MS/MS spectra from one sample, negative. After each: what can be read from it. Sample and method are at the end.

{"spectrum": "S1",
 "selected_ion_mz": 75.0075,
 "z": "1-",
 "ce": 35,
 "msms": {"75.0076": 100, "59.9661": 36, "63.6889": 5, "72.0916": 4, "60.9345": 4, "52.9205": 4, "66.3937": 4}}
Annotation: Likely inorganic or metal-containing ion. Confidence 0.65. Observed at 5.6 min.

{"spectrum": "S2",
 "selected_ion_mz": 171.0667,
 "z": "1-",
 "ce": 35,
 "msms": {"171.0671": [100, "precursor"], "144.0559": [35, "C8H6N3- (HCN lost)"], "65.0133": [25, "C3HN2-"], "96.9590": 23, "105.0448": [16, "C6H5N2- (C3H2N2 lost)"], "129.0451": [13, "C8H5N2- (CH2N2 lost)"], "127.0756": 13, "89.0134": 12, "130.0399": [11, "C7H4N3- (C2H3N lost)"], "124.8901": 8, "127.1119": 7, "159.8098": 7, "109.0647": 6, "78.0303": 5, "80.9154": 5, "59.0127": 5, "108.0282": 5, "77.1037": 5}}
Annotation: Ion formula probably C9H7N4-. This spectrum alone may not be enough to confirm it. Confidence 0.68. The spectrum may be mixed. Observed at 5.6 min.
Ranked candidates for C9H8N4 [M-H]-: 2-(2-phenylhydrazinyl)propanedinitrile, N#CC(C#N)NNc1ccccc1: 0.13; CC(CC(C#N)C#N)C(C#N)C#N (in silico): 0.04; 2-ethylpropane-1,1,3,3-tetracarbonitrile, CCC(C(C#N)C#N)C(C#N)C#N: 0.04; not listed: 0.79

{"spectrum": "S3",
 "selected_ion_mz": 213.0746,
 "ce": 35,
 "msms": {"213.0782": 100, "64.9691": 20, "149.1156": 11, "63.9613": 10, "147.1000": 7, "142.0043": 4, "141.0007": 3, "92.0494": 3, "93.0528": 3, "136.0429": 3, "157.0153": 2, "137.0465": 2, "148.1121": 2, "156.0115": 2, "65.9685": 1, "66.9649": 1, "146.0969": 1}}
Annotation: Fragments with one fitting formula: 92.0494 C6H6N-. The spectrum may be mixed. Observed at 5.6 min.

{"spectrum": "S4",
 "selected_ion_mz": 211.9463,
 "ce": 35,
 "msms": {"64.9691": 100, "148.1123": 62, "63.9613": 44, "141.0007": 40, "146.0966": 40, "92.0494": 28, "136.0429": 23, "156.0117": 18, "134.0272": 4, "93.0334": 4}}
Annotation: No annotation. The spectrum may be mixed. Observed at 5.6 min.

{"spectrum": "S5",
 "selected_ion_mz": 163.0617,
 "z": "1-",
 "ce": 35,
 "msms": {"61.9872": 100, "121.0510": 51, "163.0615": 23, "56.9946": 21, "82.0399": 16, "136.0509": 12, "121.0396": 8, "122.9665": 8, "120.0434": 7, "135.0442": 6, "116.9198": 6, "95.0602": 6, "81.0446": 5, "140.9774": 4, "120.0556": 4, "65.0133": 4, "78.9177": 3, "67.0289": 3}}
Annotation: Ion formula probably C7H7N4O-. Another ion of the same compound would help confirm this. The spectrum may be mixed. Observed at 5.6 min.

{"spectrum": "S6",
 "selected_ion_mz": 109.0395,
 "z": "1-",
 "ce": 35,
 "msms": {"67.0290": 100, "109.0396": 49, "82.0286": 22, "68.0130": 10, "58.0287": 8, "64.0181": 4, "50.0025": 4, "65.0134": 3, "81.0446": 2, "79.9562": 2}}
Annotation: Losses from the precursor: HCN to 82.0286, C2H2O to 67.0290. Fragments with one fitting formula: 82.0286 C4H4NO-, 68.0130 C3H2NO-, 67.0290 C3H3N2-. Observed at 5.6 min.

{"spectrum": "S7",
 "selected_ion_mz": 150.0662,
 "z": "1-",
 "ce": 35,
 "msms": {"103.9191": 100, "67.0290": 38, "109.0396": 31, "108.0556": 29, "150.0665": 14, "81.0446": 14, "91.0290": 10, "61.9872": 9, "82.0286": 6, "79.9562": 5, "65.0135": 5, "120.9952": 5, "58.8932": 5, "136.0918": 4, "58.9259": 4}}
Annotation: Losses from the precursor: C2H2O to 108.0556. Fragments with one fitting formula: 109.0396 C5H5N2O-, 108.0556 C5H6N3-, 91.0290 C5H3N2-, 82.0286 C4H4NO-, 81.0446 C4H5N2-, 67.0290 C3H3N2-. Observed at 5.7 min.

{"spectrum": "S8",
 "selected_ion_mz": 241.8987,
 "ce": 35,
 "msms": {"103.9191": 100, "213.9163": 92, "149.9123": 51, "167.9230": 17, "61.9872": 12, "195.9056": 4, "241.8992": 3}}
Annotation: Likely inorganic or metal-containing ion. Confidence 0.80. Observed at 5.7 min.

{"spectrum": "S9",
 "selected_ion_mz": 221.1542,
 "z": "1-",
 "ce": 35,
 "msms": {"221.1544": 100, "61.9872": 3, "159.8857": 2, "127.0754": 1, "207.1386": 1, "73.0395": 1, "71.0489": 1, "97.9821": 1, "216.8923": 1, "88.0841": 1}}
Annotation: Fragments with one fitting formula: 127.0754 C7H11O2-. Observed at 5.7 min.

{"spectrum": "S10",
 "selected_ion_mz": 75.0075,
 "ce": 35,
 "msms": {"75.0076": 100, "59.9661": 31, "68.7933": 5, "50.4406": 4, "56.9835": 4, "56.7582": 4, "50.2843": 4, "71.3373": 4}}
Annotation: Likely inorganic or metal-containing ion. This scan alone may not settle the call. Confidence 0.78. Observed at 5.8 min.

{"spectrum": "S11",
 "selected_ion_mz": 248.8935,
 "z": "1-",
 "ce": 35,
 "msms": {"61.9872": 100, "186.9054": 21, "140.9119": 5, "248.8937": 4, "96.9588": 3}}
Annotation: Likely inorganic or metal-containing ion. Confidence 0.80. Observed at 5.8 min.

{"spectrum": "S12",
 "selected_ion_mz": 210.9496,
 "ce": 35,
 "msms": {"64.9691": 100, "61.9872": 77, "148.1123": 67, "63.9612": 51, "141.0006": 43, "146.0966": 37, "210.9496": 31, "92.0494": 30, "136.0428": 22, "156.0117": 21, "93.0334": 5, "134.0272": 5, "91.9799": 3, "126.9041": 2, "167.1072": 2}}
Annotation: Unassigned. Observed at 5.9 min.

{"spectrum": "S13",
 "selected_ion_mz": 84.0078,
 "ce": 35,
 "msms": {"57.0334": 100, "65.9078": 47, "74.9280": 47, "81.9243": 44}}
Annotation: Likely inorganic or metal-containing ion. Confidence 0.65. Observed at 5.9 min.

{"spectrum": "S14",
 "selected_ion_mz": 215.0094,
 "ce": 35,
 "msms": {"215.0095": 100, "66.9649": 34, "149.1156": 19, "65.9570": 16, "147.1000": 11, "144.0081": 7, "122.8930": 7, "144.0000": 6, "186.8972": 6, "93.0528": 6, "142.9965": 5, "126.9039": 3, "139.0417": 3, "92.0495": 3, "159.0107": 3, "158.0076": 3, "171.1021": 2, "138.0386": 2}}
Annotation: Not annotated. The spectrum may be mixed. Observed at 5.9 min.

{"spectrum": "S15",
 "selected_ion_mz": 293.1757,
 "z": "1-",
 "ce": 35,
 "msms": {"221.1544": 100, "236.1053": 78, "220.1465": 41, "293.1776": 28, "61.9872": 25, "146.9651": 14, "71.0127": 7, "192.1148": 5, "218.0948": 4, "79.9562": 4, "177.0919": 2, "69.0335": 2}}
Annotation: Composition C17H25O4-; not identified further. This scan alone may not settle the call. Observed at 5.9 min.

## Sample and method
Mass spectrometer: Q Exactive
Sample metadata: setting: Puget Sound seawater, 8 m depth, summer; method: HILIC negative mode DDA; latitude and longitude as deposited: 48.15 N, 123.01 W; material: marine particulate matter on filter; dose: 90 nM; time: 6 hours; treatment: 13C7,15N-labelled homarine
Dataset: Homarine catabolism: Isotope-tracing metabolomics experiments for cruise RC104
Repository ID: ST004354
